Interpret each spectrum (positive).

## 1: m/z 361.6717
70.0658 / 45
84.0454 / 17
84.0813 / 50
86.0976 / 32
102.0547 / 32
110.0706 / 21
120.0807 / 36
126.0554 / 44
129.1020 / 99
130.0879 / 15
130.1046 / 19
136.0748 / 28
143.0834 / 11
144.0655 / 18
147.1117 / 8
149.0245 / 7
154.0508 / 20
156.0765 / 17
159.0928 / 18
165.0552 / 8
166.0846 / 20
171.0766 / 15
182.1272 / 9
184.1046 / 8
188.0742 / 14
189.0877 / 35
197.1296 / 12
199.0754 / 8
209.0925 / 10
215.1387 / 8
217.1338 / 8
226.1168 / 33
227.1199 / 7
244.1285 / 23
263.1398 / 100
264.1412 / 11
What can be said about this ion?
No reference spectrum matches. No confident formula. Small ions: 156.0765 C6H10N3O2+, 144.0655 C6H10NO3+, 129.1020 C6H13N2O+, 126.0554 C6H8NO2+, 120.0807 C8H10N+, 102.0547 C4H8NO2+, 84.0813 C5H10N+. Often a marker: 120.0807 (phenylalanine immonium), 84.0813 (lysine or pipecolate immonium); isomers are possible. Elutes at 180 s.

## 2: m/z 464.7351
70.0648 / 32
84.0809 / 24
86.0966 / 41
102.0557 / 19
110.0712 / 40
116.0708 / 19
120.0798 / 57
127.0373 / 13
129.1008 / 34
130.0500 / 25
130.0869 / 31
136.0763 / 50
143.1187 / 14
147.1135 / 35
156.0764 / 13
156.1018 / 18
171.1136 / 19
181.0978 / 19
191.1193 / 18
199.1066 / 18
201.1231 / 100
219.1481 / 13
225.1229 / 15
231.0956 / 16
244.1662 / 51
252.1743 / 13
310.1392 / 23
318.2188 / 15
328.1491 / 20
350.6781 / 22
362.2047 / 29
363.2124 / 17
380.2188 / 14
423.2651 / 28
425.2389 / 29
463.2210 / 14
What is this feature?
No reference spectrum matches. No confident formula. Small ions: 156.1018 C8H14NO2+, 156.0764 C6H10N3O2+, 130.0500 C5H8NO3+, 116.0708 C5H10NO2+, 110.0712 C5H8N3+, 86.0966 C5H12N+, 84.0809 C5H10N+, 70.0648 C4H8N+. Often a marker: 110.0712 (histidine immonium), 86.0966 (leucine or isoleucine immonium), 84.0809 (lysine or pipecolate immonium); isomers are possible. Elutes at 180 s.

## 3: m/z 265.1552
72.0814 / 48 C4H10N+
103.0546 / 9 C8H7+
110.0697 / 5
116.0720 / 7
120.0808 / 100 C8H10N+
121.0858 / 7
166.0874 / 16
Best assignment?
Likely formula C14H20N2O3 ([M+H]+, ion C14H21N2O3+). (p = 0.99). Elutes at 181 s.
Structure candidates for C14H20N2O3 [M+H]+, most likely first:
Valylphenylalanine, CC(C)C(N)C(=O)NC(Cc1ccccc1)C(=O)O: 10%
something else: 90%

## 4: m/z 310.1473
86.0975 / 6
100.0220 / 26 C4H6NS+
105.0003 / 10 C3H5O2S+
110.0697 / 13
120.0812 / 15 C8H10N+
146.0271 / 100 C5H8NO2S+
147.0289 / 5
148.0227 / 5
264.1423 / 5 C15H22NOS+
310.1473 / 63 C16H24NO3S+ precursor
Best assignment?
Likely formula C16H23NO3S ([M+H]+, ion C16H24NO3S+). A better scan would help confirm this. (p = 0.70). Elutes at 181 s.
Structure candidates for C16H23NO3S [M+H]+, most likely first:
CCC(C)(C)c1ccc(OCC2NC(C(=O)O)CS2)cc1: 21%
Cc1ccc(C(C)(C)C)c(OCC2NC(C(=O)O)CS2)c1: 4%
something else: 75%

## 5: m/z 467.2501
70.0658 / 6 C4H8N+
84.0809 / 4 C5H10N+
86.0965 / 9 C5H12N+
110.0710 / 7 C5H8N3+
116.0702 / 3 C5H10NO2+
120.0807 / 10 C8H10N+
125.0722 / 3
129.1022 / 5 C6H13N2O+
130.0864 / 9 C6H12NO2+
136.0760 / 12 C8H10NO+
147.1122 / 4 C6H15N2O2+
156.0763 / 7 C6H10N3O2+
159.0771 / 4 C6H11N2O3+
172.0716 / 5 C6H10N3O3+
187.1093 / 4
191.1183 / 5 C11H15N2O+
197.1296 / 4
201.1225 / 4 C9H17N2O3+
223.1057 / 4
225.1236 / 4 C11H17N2O3+
226.1224 / 4 C15H16NO+
242.1505 / 4 C11H20N3O3+
243.1343 / 5 C11H19N2O4+
244.1669 / 4
279.0986 / 4 C13H15N2O5+
281.1272 / 6
296.1613 / 4 C14H22N3O4+
318.2143 / 4
319.2213 / 4
362.2060 / 18
363.2095 / 5
379.2690 / 4
380.2153 / 5
423.2607 / 6 C21H35N4O5+
425.2397 / 9 C20H33N4O6+
467.2502 / 100 C22H35N4O7+ precursor
Identity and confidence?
Ion formula probably C22H35N4O7+. This spectrum alone may not be enough to confirm it. (p = 0.51). Elutes at 182 s.

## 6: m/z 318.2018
70.0659 / 7 C4H8N+
72.0820 / 19
81.0695 / 17 C6H9+
84.0804 / 9 C5H10N+
86.0956 / 42 C5H12N+
95.0600 / 11 C5H7N2+
95.0849 / 7 C7H11+
102.0915 / 98 C5H12NO+
110.0715 / 23 C5H8N3+
114.0907 / 14 C6H12NO+
115.0393 / 12 C5H7O3+
116.0687 / 6
119.0472 / 8
119.0614 / 9 C7H7N2+
120.0812 / 9 C8H10N+
123.1174 / 30 C9H15+
128.1071 / 14 C7H14NO+
130.0854 / 14 C6H12NO2+
136.0737 / 19
143.1179 / 26 C7H15N2O+
146.0614 / 6
147.1144 / 11
150.0588 / 7
158.0840 / 6
159.1127 / 100 C7H15N2O2+
173.0126 / 6
173.1296 / 10
178.0748 / 6
187.1068 / 10 C8H15N2O3+
199.1819 / 7
203.1388 / 7 C9H19N2O3+
219.1111 / 28
223.1031 / 8
229.0858 / 7
270.1107 / 7
316.2110 / 21
Annotation?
Likely formula C14H27N3O5 ([M+H]+, ion C14H28N3O5+). A better scan would help confirm this. (p = 0.86). Elutes at 184 s.
Structure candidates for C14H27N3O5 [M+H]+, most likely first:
Ser-Val-Leu, CC(C)CC(NC(=O)C(NC(=O)C(N)CO)C(C)C)C(=O)O: 6%
Ser-Val-Ile, CCC(C)C(NC(=O)C(NC(=O)C(N)CO)C(C)C)C(=O)O: 4%
Ser-Leu-Val, CC(C)CC(NC(=O)C(N)CO)C(=O)NC(C(=O)O)C(C)C: 3%
something else: 87%

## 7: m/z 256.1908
70.0676 / 3
84.0799 / 6 C5H10N+
93.0671 / 3
94.0649 / 5 C6H8N+
95.0476 / 3
95.0859 / 5 C7H11+
96.0814 / 4 C6H10N+
105.0551 / 4 C4H9O3+
108.0793 / 4
110.0702 / 10
120.0816 / 10 C8H10N+
122.0960 / 3 C8H12N+
132.0447 / 6
137.0500 / 3
149.0439 / 3
156.0755 / 3
198.1510 / 3
198.9302 / 4
200.9258 / 3
202.1591 / 3 C14H20N+
212.0537 / 3
216.9438 / 3
218.1573 / 3
220.1692 / 40 C14H22NO+
221.1703 / 8
234.9515 / 15
238.1801 / 63 C14H24NO2+
239.1841 / 10
252.9581 / 7
256.1915 / 100 C14H26NO3+ precursor
Identity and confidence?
Ion formula probably C14H26NO3+. (p = 0.64). Elutes at 184 s.

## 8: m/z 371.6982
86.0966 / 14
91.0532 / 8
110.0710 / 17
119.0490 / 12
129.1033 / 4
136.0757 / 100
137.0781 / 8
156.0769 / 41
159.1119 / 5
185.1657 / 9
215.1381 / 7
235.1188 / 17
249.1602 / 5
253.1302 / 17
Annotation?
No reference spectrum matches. No confident formula. Small ions: 156.0769 C6H10N3O2+, 136.0757 C8H10NO+, 110.0710 C5H8N3+, 86.0966 C5H12N+. Often a marker: 136.0757 (tyrosine immonium), 110.0710 (histidine immonium); isomers are possible. Elutes at 185 s.

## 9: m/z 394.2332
70.0656 / 21 C4H8N+
72.0817 / 17 C4H10N+
84.0445 / 11 C4H6NO+
84.0807 / 10 C5H10N+
86.0966 / 100 C5H12N+
87.0988 / 12
107.0473 / 6
110.0708 / 18 C5H8N3+
119.0495 / 5 C8H7O+
120.0805 / 74 C8H10N+
121.0827 / 5
129.1014 / 6 C6H13N2O+
130.0864 / 11 C6H12NO2+
136.0766 / 35 C8H10NO+
137.0789 / 7
149.0606 / 6 C9H9O2+
156.0753 / 7
159.0913 / 6 C10H11N2+
165.0581 / 10 C12H7N+•
166.0869 / 9 C9H12NO2+
167.0864 / 6 C13H11+
181.0990 / 46
182.0801 / 9
185.1650 / 88 C10H21N2O+
186.0878 / 6 C7H12N3O3+
186.1698 / 11
188.0728 / 7
197.1286 / 7 C10H17N2O2+
199.1081 / 8 C9H15N2O3+
209.0958 / 11 C15H13O+
213.1611 / 8
233.1640 / 10 C14H21N2O+
263.1390 / 11 C14H19N2O3+
264.1387 / 7 C18H18NO+
279.1348 / 10 C14H19N2O4+
281.1515 / 8
Best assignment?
[M+H]+ of C20H31N3O5; a weak lead is Leu-Val-Tyr, CC(C)CC(N)C(=O)NC(C(=O)NC(Cc1ccc(O)cc1)C(=O)O)C(C)C or something close to it. Likely class: Polypeptides. (p = 0.51). Elutes at 191 s.

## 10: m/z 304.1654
72.0814 / 11 C4H10N+
86.0956 / 8 C5H12N+
110.0712 / 6 C5H8N3+
116.0727 / 5
120.0816 / 5 C8H10N+
130.0652 / 18 C9H8N+
132.0799 / 35 C9H10N+
132.1006 / 10
133.0832 / 4
137.0590 / 5 C8H9O2+
142.0654 / 12 C10H8N+
144.0802 / 28 C10H10N+
145.0840 / 7
146.0604 / 34 C9H8NO+
156.0788 / 4
159.0920 / 100 C10H11N2+
160.0959 / 10
170.0601 / 20 C11H8NO+
188.0704 / 62 C11H10NO2+
189.0733 / 10
197.0405 / 5
205.0970 / 5 C11H13N2O2+
287.1374 / 4
Annotation?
[M+H]+ of C16H21N3O3; a weak lead is Val-trp, CC(C)C(N)C(=O)NC(Cc1c[nH]c2ccccc12)C(=O)O or something close to it. Likely class: Carboxylic acids and derivatives. (p = 0.60). Elutes at 191 s.
Structure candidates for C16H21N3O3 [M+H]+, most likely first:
Val-trp, CC(C)C(N)C(=O)NC(Cc1c[nH]c2ccccc12)C(=O)O: 60%
2-(2-aminopentanoylamino)-3-(1H-indol-3-yl)propanoic acid, CCCC(N)C(=O)NC(Cc1c[nH]c2ccccc12)C(=O)O: 7%
tryptophylvaline, CC(C)C(NC(=O)C(N)Cc1c[nH]c2ccccc12)C(=O)O: 4%
something else: 29%

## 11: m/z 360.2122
70.0651 / 8 C4H8N+
72.0817 / 29 C4H10N+
84.0437 / 21 C4H6NO+
84.0812 / 17 C5H10N+
86.0963 / 100 C5H12N+
87.0979 / 10
102.0551 / 55 C4H8NO2+
103.0549 / 6 C8H7+
110.0722 / 14 C5H8N3+
116.0707 / 12 C5H10NO2+
118.0873 / 27
120.0807 / 31 C8H10N+
132.0808 / 7 C9H10N+
132.1012 / 18 C6H14NO2+
136.0761 / 18 C8H10NO+
150.0585 / 6
152.0714 / 8 C8H10NO2+
159.0769 / 9 C6H11N2O3+
183.1140 / 57
183.1499 / 7 C10H19N2O+
184.1163 / 9
185.1652 / 6 C10H21N2O+
197.1283 / 40 C10H17N2O2+
201.1246 / 46
202.1237 / 6 C13H16NO+
209.1384 / 6 C9H21O5+
211.1069 / 6 C10H15N2O3+
215.1401 / 55
229.1163 / 50
230.1224 / 16
243.1336 / 49 C11H19N2O4+
244.1332 / 13 C15H18NO2+
253.0886 / 6
263.1422 / 6
284.1240 / 6
358.1842 / 8
Which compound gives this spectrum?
Likely formula C16H29N3O6 ([M+H]+, ion C16H30N3O6+). (p = 0.86). Elutes at 193 s.

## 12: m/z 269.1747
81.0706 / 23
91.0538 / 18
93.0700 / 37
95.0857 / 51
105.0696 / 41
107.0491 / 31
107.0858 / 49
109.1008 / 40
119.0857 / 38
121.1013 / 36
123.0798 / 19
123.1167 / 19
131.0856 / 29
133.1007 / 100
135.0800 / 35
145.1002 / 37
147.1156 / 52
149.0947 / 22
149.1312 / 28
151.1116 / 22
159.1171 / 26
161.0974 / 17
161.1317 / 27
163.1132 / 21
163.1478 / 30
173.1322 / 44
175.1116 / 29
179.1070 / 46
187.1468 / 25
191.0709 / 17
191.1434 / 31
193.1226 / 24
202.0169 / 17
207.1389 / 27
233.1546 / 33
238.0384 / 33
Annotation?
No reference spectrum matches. No confident formula. Mass differences fit 2 H2O to 233.1546, C6H10O4 to 123.1167. Small ions: 163.1478 C12H19+, 151.1116 C10H15O+, 135.0800 C9H11O+, 133.1007 C10H13+, 123.1167 C9H15+, 121.1013 C9H13+, 119.0857 C9H11+, 109.1008 C8H13+, 107.0858 C8H11+, 107.0491 C7H7O+, 105.0696 C8H9+, 95.0857 C7H11+, 93.0700 C7H9+, 91.0538 C7H7+. Often a marker: 91.0538 (benzyl or tropylium); isomers are possible. Elutes at 194 s.

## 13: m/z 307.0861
65.0396 / 9 C5H5+
84.0824 / 12
86.0962 / 8
93.0342 / 10 C6H5O+
95.0587 / 7
96.0676 / 14
107.0629 / 6
108.0448 / 15 C6H6NO+
110.0703 / 10
120.0445 / 63 C7H6NO+
122.0695 / 8
123.0796 / 61
124.0870 / 100 C6H10N3+
125.0909 / 6
128.0495 / 8 C9H6N+
136.0402 / 22 C7H6NO2+
146.0603 / 65 C9H8NO+
147.0645 / 6
148.0511 / 53 C7H6N3O+
174.0545 / 8 C10H8NO2+
184.0060 / 53 C7H6NO3S+
185.0107 / 6
186.0323 / 23 C6H8N3O2S+
202.0182 / 8
204.0434 / 77 C6H10N3O3S+
213.1105 / 14
220.0299 / 13 C10H8N2O2S+•
222.0436 / 13
230.0161 / 12
238.0399 / 23 C10H10N2O3S+•
240.0525 / 11
241.1090 / 55 C13H13N4O+
242.1095 / 7
248.0241 / 18
266.0357 / 25
307.0861 / 54 C13H15N4O3S+ precursor
Identity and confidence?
Tentatively Cc1cc(C)nc(NS(=O)(=O)c2ccc(NC=O)cc2)n1 (C13H14N4O3S, [M+H]+). (p = 0.70). Elutes at 195 s.
Structure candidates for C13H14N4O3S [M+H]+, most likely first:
Cc1cc(C)nc(NS(=O)(=O)c2ccc(NC=O)cc2)n1: 70%
something else: 30%

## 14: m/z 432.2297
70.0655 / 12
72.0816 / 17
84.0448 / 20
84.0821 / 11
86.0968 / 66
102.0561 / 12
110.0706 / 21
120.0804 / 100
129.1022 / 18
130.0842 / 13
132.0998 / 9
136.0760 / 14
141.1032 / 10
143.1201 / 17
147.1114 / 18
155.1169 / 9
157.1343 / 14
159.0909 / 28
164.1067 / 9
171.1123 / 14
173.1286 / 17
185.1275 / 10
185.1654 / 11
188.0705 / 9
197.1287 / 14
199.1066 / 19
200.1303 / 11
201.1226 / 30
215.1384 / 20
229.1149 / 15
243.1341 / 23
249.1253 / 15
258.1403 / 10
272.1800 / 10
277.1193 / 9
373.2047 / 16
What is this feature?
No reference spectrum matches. No confident formula. Small ions: 173.1286 C8H17N2O2+, 164.1067 C10H14NO+, 136.0760 C8H10NO+, 129.1022 C6H13N2O+, 120.0804 C8H10N+, 86.0968 C5H12N+, 84.0448 C4H6NO+, 70.0655 C4H8N+. Often a marker: 120.0804 (phenylalanine immonium), 86.0968 (leucine or isoleucine immonium), 84.0448 (glutamate or glutamine fragment); isomers are possible. Elutes at 200 s.

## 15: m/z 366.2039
70.0654 / 7 C4H8N+
84.0812 / 23 C5H10N+
86.0971 / 46 C5H12N+
88.0400 / 8 C3H6NO2+
110.0704 / 28 C5H8N3+
120.0817 / 41 C8H10N+
129.1020 / 25 C6H13N2O+
130.0647 / 18 C9H8N+
130.0874 / 27
132.0809 / 47 C9H10N+
136.0760 / 35 C8H10NO+
142.0657 / 9 C10H8N+
144.0792 / 10
145.0748 / 7
146.0602 / 8 C9H8NO+
147.1143 / 39
156.0783 / 16
159.0917 / 100 C10H11N2+
160.0807 / 10
166.0860 / 7 C9H12NO2+
170.0601 / 64 C11H8NO+
181.0469 / 7
183.1125 / 11 C9H15N2O2+
186.1233 / 7 C8H16N3O2+
187.0831 / 7
187.1129 / 8
201.1236 / 30 C9H17N2O3+
215.1002 / 8
218.1506 / 25 C9H20N3O3+
221.1303 / 10
223.1572 / 8
229.1276 / 11
241.1311 / 12 C12H19NO4+•
269.1309 / 7
272.1212 / 8
364.1844 / 8
Annotation?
Ion formula probably C18H28N3O5+. A better scan would help confirm this. (p = 0.68). Elutes at 202 s.
Structure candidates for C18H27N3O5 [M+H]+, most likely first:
Val-Thr-Phe, CC(C)C(N)C(=O)NC(C(=O)NC(Cc1ccccc1)C(=O)O)C(C)O: 7%
Thr-Val-Phe, CC(C)C(NC(=O)C(N)C(C)O)C(=O)NC(Cc1ccccc1)C(=O)O: 5%
something else: 88%

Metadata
Organism or sample type: Mus musculus
Mass spectrometer: maXis
Study design: Mouse samples analysed by C18 reversed-phase LC-MS/MS in 96-well plate format as part of a SEED project.
Preparation in this study: C18 reversed-phase UHPLC on a Bruker maXis Impact, positive polarity LC-MS/MS.
Method: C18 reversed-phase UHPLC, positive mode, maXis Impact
Dataset: SEED - select analysis files
